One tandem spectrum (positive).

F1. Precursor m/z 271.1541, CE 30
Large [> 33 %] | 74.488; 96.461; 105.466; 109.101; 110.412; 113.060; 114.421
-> Ion formula probably C14H23O5+. A better scan would help confirm this. Much of the strong signal is not assigned to this ion. The spectrum may be mixed. Eluted at 6 s.

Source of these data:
Organism or sample type: Caenorhabditis elegans
MS platform: Thermo Orbitrap ID-X Tribrid
Study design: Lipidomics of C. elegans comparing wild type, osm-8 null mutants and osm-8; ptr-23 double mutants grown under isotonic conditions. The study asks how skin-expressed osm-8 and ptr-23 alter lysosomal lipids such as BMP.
Genotype: osm-8(dr170) mutant
Material: whole worms (day 1 adults)
Time: day 1 adult
Medium: NGM plates with OP50, 51 mM NaCl
Method: positive mode lipidomics, C18
Study: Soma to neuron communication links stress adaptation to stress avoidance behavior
